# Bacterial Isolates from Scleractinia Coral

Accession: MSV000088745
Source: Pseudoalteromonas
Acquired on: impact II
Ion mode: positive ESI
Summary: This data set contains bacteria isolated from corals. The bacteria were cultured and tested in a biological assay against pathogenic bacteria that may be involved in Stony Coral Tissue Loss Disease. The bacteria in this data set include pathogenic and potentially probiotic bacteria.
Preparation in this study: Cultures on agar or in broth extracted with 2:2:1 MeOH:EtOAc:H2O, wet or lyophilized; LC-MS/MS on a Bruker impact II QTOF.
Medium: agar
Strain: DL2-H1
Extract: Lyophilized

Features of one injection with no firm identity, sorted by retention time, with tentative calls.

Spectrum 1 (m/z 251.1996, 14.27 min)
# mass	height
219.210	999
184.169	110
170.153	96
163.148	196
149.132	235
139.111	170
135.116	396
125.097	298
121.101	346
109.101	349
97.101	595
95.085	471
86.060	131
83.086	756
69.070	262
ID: Ion formula probably C16H27O2+. (p = 0.53).
Peaks:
- 163.148 = C12H19+ (loss of C4H8O2)
- 149.132 = C11H17+
- 139.111 = C9H15O+
- 135.116 = C10H15+
- 125.097 = C8H13O+
- 121.101 = C9H13+
- 109.101 = C8H13+
- 97.101 = C7H13+
- 95.085 = C7H11+
- 83.086 = C6H11+
- 69.070 = C5H9+

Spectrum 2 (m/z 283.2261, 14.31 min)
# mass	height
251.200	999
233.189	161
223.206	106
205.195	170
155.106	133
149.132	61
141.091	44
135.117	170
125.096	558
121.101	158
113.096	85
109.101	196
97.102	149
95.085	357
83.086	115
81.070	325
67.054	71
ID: A weak lead: FA 16:2;O methyl ester, C17H30O3, [M+H]+. (p = 0.60).
Peaks:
- 251.200 = C16H27O2+ (loss of CH4O)
- 233.189 = C16H25O+ (loss of CH6O2)
- 223.206 = C15H27O+ (loss of C2H4O2)
- 205.195 = C15H25+ (loss of C2H6O3)
- 155.106 = C9H15O2+
- 149.132 = C11H17+
- 141.091 = C8H13O2+
- 135.117 = C10H15+
- 125.096 = C8H13O+
- 121.101 = C9H13+
- 113.096 = C7H13O+
- 109.101 = C8H13+
- 97.102 = C7H13+
- 95.085 = C7H11+
- 83.086 = C6H11+
- 81.070 = C6H9+
- 67.054 = C5H7+

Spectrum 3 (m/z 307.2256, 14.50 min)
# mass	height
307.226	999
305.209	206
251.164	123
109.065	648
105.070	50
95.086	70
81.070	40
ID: C19H31O3+; most likely C19H30O3 as [M+H]+. No structure assigned. (p = 0.72).
Peaks:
- 307.226 = C19H31O3+ precursor
- 251.164 = C15H23O3+ (loss of C4H8)
- 109.065 = C7H9O+
- 105.070 = C8H9+
- 95.086 = C7H11+
- 81.070 = C6H9+
Possible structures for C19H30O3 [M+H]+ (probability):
- 9-(3-methyl-5-pentylfuran-2-yl)non-8-enoic acid, CCCCCc1cc(C)c(C=CCCCCCCC(=O)O)o1 13%
- CCC=CC(CC)CC(C)Cc1cc(CC)c(CC(=O)O)o1 8%
- none of these 79%

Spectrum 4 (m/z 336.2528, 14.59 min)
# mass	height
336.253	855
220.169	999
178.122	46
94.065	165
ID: C20H34NO3+; most likely C20H33NO3 as [M+H]+. No structure assigned. (p = 0.84).
Peaks:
- 336.253 = C20H34NO3+ precursor
- 220.169 = C14H22NO+
- 178.122 = C11H16NO+
- 94.065 = C6H8N+

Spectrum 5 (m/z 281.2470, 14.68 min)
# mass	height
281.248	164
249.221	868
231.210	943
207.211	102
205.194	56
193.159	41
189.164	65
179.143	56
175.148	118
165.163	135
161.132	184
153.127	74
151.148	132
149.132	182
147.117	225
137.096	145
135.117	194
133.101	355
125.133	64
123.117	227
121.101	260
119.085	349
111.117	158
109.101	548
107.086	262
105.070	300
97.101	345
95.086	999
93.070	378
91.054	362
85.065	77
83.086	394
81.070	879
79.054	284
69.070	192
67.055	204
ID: A weak lead: FA 17:2 methyl ester, C18H32O2, [M+H]+. (p = 0.52).
Peaks:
- 281.248 = C18H33O2+ precursor
- 249.221 = C17H29O+ (loss of CH4O)
- 231.210 = C17H27+ (loss of CH6O2)
- 207.211 = C15H27+ (loss of C3H6O2)
- 205.194 = C15H25+ (loss of C3H8O2)
- 193.159 = C13H21O+ (loss of C5H12O)
- 179.143 = C12H19O+
- 165.163 = C12H21+
- 153.127 = C10H17O+
- 151.148 = C11H19+
- 149.132 = C11H17+
- 147.117 = C11H15+
- 137.096 = C9H13O+
- 135.117 = C10H15+
- 133.101 = C10H13+
- 125.133 = C9H17+
- 123.117 = C9H15+
- 121.101 = C9H13+
- 119.085 = C9H11+
- 111.117 = C8H15+
- 109.101 = C8H13+
- 107.086 = C8H11+
- 105.070 = C8H9+
- 97.101 = C7H13+
- 95.086 = C7H11+
- 93.070 = C7H9+
- 91.054 = C7H7+
- 85.065 = C5H9O+
- 83.086 = C6H11+
- 81.070 = C6H9+
- 79.054 = C6H7+
- 69.070 = C5H9+
- 67.055 = C5H7+

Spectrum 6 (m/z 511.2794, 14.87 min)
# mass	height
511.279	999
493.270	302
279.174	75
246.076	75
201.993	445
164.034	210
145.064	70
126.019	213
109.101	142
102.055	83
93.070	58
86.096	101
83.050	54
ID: C29H39N2O6+; most likely C29H38N2O6 as [M+H]+. No structure assigned. (p = 0.80).
Peaks:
- 511.279 = C29H39N2O6+ precursor
- 493.270 = C29H37N2O5+ (loss of H2O)
- 279.174 = C20H23O+
- 246.076 = C13H12NO4+
- 164.034 = C8H6NO3+
- 145.064 = C10H9O+
- 126.019 = C5H4NO3+
- 109.101 = C8H13+
- 102.055 = C4H8NO2+
- 93.070 = C7H9+
- 86.096 = C5H12N+
- 83.050 = C5H7O+
Possible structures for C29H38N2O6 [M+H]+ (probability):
- Maltophilin, CCC1CC2CC3C4CC=CC(=O)NCCC(O)C5NC(=O)C(=C(O)C=CC4CC(=O)C3C2C1C)C5=O 12%
- none of these 88%

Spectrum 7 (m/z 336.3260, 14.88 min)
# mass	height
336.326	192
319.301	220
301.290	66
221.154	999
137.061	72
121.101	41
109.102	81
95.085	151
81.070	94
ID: Ion formula probably C22H42NO+. This spectrum alone may not be enough to confirm it. Some main peaks are unassigned, so the spectrum may be mixed.

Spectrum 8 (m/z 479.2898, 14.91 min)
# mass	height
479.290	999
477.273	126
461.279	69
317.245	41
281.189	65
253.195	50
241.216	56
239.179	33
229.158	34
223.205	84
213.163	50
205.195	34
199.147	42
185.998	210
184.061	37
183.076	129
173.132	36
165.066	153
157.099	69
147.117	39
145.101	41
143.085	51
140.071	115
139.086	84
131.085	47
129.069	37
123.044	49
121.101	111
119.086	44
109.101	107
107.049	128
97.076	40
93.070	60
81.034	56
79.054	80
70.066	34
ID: C29H39N2O4+; most likely C29H38N2O4 as [M+H]+. No structure assigned. (p = 0.98).
Peaks:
- 479.290 = C29H39N2O4+ precursor
- 461.279 = C29H37N2O3+ (loss of H2O)
- 281.189 = C20H25O+
- 253.195 = C19H25+
- 241.216 = C15H29O2+
- 239.179 = C18H23+
- 229.158 = C16H21O+
- 223.205 = C15H27O+
- 213.163 = C16H21+
- 205.195 = C15H25+
- 199.147 = C15H19+
- 184.061 = C8H10NO4+
- 183.076 = C8H11N2O3+
- 173.132 = C13H17+
- 165.066 = C8H9N2O2+
- 147.117 = C11H15+
- 145.101 = C11H13+
- 143.085 = C11H11+
- 140.071 = C7H10NO2+
- 139.086 = C7H11N2O+
- 131.085 = C10H11+
- 129.069 = C10H9+
- 123.044 = C7H7O2+
- 121.101 = C9H13+
- 119.086 = C9H11+
- 109.101 = C8H13+
- 107.049 = C7H7O+
- 97.076 = C5H9N2+
- 93.070 = C7H9+
- 81.034 = C5H5O+
- 79.054 = C6H7+
- 70.066 = C4H8N+
Possible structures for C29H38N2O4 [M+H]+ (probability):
- Ikarugamycin, CCC1C(C)CC2C1C=CC1C3CC=CC(=O)NCCCC4NC(=O)C(=C(O)C=CC3CC12)C4=O 36%
- pactamide C, CCC1CC2CC3C=CC=CC(=O)NCCCC4NC(=O)C(=C4O)C(=O)C=CC=CCC3C2C1C 11%
- none of these 53%

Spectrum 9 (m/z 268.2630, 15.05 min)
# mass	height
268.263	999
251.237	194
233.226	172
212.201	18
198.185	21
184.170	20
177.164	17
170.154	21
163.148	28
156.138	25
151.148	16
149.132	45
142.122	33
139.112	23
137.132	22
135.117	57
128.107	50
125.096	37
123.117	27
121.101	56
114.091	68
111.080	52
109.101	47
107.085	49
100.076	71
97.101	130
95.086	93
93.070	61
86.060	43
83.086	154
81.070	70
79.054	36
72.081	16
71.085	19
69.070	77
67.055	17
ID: A weak lead: FA 17:1 amide, C17H33NO, [M+H]+. (p = 0.52).
Peaks:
- 268.263 = C17H34NO+ precursor
- 251.237 = C17H31O+ (loss of NH3)
- 233.226 = C17H29+ (loss of H2O + NH3)
- 212.201 = C13H26NO+ (loss of C4H8)
- 198.185 = C12H24NO+ (loss of C5H10)
- 184.170 = C11H22NO+ (loss of C6H12)
- 170.154 = C10H20NO+ (loss of C7H14)
- 156.138 = C9H18NO+
- 151.148 = C11H19+
- 142.122 = C8H16NO+
- 139.112 = C9H15O+
- 137.132 = C10H17+
- 135.117 = C10H15+
- 128.107 = C7H14NO+
- 125.096 = C8H13O+
- 123.117 = C9H15+
- 121.101 = C9H13+
- 114.091 = C6H12NO+
- 111.080 = C7H11O+
- 109.101 = C8H13+
- 107.085 = C8H11+
- 100.076 = C5H10NO+
- 97.101 = C7H13+
- 95.086 = C7H11+
- 93.070 = C7H9+
- 86.060 = C4H8NO+
- 83.086 = C6H11+
- 81.070 = C6H9+
- 79.054 = C6H7+
- 72.081 = C4H10N+
- 71.085 = C5H11+
- 69.070 = C5H9+
- 67.055 = C5H7+

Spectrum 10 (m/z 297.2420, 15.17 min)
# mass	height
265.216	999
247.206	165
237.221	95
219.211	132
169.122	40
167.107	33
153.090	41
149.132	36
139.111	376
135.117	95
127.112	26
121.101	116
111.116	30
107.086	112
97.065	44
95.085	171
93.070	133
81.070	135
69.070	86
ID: A weak lead: FA 17:2;O methyl ester, C18H32O3, [M+H]+. (p = 0.75).
Peaks:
- 265.216 = C17H29O2+ (loss of CH4O)
- 247.206 = C17H27O+ (loss of CH6O2)
- 237.221 = C16H29O+ (loss of C2H4O2)
- 219.211 = C16H27+ (loss of C2H6O3)
- 153.090 = C9H13O2+
- 139.111 = C9H15O+
- 135.117 = C10H15+
- 121.101 = C9H13+
- 107.086 = C8H11+
- 97.065 = C6H9O+
- 95.085 = C7H11+
- 93.070 = C7H9+
- 81.070 = C6H9+
- 69.070 = C5H9+

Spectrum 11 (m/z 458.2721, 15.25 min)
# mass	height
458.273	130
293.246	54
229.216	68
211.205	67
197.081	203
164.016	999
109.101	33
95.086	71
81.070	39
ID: By mass alone: 95.086 C7H11+. Ranked ion formulas (unconfirmed): C21H41NNaO8+ 0.10. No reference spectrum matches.

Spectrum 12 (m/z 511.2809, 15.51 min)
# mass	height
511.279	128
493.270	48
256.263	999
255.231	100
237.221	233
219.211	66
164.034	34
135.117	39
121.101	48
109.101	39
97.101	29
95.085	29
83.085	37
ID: Ion formula probably C29H39N2O6+. This spectrum alone may not be enough to confirm it.

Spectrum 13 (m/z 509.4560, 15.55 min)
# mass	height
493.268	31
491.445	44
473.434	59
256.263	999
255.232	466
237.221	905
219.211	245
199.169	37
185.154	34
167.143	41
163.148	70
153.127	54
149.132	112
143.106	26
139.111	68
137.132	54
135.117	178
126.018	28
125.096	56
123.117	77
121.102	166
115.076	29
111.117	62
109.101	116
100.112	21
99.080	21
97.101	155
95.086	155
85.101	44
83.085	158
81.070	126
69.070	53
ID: Ion formula C32H61O4+; adduct and structure open. (p = 1.00).
Peaks:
- 491.445 = C32H59O3+ (loss of H2O)
- 473.434 = C32H57O2+ (loss of 2 H2O)
- 255.232 = C16H31O2+
- 237.221 = C16H29O+
- 219.211 = C16H27+
- 167.143 = C11H19O+
- 163.148 = C12H19+
- 153.127 = C10H17O+
- 149.132 = C11H17+
- 139.111 = C9H15O+
- 137.132 = C10H17+
- 135.117 = C10H15+
- 125.096 = C8H13O+
- 123.117 = C9H15+
- 121.102 = C9H13+
- 111.117 = C8H15+
- 109.101 = C8H13+
- 97.101 = C7H13+
- 95.086 = C7H11+
- 85.101 = C6H13+
- 83.085 = C6H11+
- 81.070 = C6H9+
- 69.070 = C5H9+

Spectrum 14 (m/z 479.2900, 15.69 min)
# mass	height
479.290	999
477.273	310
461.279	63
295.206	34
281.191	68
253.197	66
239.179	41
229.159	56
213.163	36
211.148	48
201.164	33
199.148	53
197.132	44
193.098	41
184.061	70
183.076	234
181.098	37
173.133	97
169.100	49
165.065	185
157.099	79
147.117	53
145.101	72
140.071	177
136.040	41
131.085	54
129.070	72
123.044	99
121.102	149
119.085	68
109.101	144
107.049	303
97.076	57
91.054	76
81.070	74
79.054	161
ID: C29H39N2O4+; most likely C29H38N2O4 as [M+H]+. No structure assigned. (p = 0.95).
Peaks:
- 479.290 = C29H39N2O4+ precursor
- 461.279 = C29H37N2O3+ (loss of H2O)
- 295.206 = C21H27O+
- 281.191 = C20H25O+
- 239.179 = C18H23+
- 229.159 = C16H21O+
- 213.163 = C16H21+
- 211.148 = C16H19+
- 201.164 = C15H21+
- 199.148 = C15H19+
- 197.132 = C15H17+
- 193.098 = C10H13N2O2+
- 184.061 = C8H10NO4+
- 183.076 = C8H11N2O3+
- 173.133 = C13H17+
- 169.100 = C13H13+
- 165.065 = C8H9N2O2+
- 147.117 = C11H15+
- 145.101 = C11H13+
- 140.071 = C7H10NO2+
- 136.040 = C7H6NO2+
- 131.085 = C10H11+
- 129.070 = C10H9+
- 123.044 = C7H7O2+
- 121.102 = C9H13+
- 119.085 = C9H11+
- 109.101 = C8H13+
- 107.049 = C7H7O+
- 97.076 = C5H9N2+
- 91.054 = C7H7+
- 81.070 = C6H9+
- 79.054 = C6H7+
Possible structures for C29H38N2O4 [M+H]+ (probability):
- Ikarugamycin, CCC1C(C)CC2C1C=CC1C3CC=CC(=O)NCCCC4NC(=O)C(=C(O)C=CC3CC12)C4=O 26%
- pactamide C, CCC1CC2CC3C=CC=CC(=O)NCCCC4NC(=O)C(=C4O)C(=O)C=CC=CCC3C2C1C 13%
- none of these 61%

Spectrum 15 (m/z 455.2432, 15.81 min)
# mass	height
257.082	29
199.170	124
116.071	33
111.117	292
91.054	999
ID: Tentatively CC(C)C(=O)OCC(C)(C)C(OC(=O)c1ccccc1C(=O)OCc1ccccc1)C(C)C or a related isomer (C27H34O6, [M+H]+). (p = 0.51).
Peaks:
- 199.170 = C12H23O2+
- 111.117 = C8H15+
- 91.054 = C7H7+
Possible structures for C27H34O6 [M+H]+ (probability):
- CC(C)C(=O)OCC(C)(C)C(OC(=O)c1ccccc1C(=O)OCc1ccccc1)C(C)C 42%
- CCC(OC(=O)c1ccccc1C(=O)OCc1ccccc1)C(C)C(C)(C)OC(=O)C(C)C 8%
- CCC(OC(=O)C(C)C)C(C)C(C)(C)OC(=O)c1ccccc1C(=O)OCc1ccccc1 7%
- CC(COC(=O)C(C)C)CC(C)(C)COC(=O)c1ccccc1C(=O)OCc1ccccc1 5%
- CC(C)C(=O)OC(C)(C)CC(C)(C)COC(=O)c1ccccc1C(=O)OCc1ccccc1 4%
- none of these 34%
